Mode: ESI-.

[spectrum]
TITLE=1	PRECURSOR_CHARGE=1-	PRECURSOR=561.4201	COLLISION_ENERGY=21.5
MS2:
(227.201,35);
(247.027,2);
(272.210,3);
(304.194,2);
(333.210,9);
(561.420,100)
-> Ion formula probably C31H61O6S-. A better scan would help confirm this. RT = 11.7 min.
Fragment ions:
227.201 C14H27O2-
333.210 C17H33O4S-
561.420 C31H61O6S- precursor

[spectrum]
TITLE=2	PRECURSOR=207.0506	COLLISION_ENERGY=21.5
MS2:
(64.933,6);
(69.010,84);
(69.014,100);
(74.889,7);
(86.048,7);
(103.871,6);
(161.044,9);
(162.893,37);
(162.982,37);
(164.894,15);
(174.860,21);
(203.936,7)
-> Reads as inorganic or metal-containing ion. A better scan would help confirm this. The spectrum may be mixed. RT = 11.7 min

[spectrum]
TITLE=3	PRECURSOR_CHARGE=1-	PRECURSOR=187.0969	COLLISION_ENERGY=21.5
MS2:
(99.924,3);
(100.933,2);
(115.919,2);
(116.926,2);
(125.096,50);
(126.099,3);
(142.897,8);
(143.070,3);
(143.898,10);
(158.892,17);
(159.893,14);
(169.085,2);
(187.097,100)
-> Reads as inorganic or metal-containing ion. A better scan would help confirm this. RT = 11.7 min

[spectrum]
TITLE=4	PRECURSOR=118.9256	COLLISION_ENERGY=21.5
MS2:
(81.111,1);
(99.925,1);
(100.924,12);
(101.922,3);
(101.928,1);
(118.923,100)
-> Reads as inorganic or metal-containing ion. The spectrum may be mixed. RT = 11.7 min

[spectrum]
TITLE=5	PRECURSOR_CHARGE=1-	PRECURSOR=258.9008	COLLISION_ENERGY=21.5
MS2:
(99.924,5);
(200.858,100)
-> Reads as inorganic or metal-containing ion. A better scan would help confirm this. RT = 11.7 min

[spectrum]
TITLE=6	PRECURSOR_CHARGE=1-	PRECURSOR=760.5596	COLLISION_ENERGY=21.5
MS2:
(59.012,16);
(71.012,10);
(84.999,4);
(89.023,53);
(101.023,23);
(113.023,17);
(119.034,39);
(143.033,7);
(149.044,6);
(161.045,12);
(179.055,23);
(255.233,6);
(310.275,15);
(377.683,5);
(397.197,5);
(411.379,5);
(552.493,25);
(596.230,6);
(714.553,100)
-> The ion is C41H78NO11-. RT = 11.7 min

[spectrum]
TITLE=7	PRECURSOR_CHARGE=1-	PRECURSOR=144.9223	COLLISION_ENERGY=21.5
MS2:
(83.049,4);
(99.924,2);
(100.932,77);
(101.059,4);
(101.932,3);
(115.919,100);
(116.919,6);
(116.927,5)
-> Reads as inorganic or metal-containing ion. RT = 11.7 min

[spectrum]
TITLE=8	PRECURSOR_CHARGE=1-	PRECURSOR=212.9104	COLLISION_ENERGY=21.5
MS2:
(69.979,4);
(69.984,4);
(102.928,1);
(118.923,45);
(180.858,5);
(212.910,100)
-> Reads as inorganic or metal-containing ion. A better scan would help confirm this. RT = 11.7 min

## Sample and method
Sample origin: Solanum lycopersicum
Acquired on: Thermo Q Exactive Plus Orbitrap
Strain: Moneymaker
Method: C30 reversed phase, negative mode
Treatment: hypoxia (48 h waterlogging)
Extract: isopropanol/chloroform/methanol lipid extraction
Material: roots
Sample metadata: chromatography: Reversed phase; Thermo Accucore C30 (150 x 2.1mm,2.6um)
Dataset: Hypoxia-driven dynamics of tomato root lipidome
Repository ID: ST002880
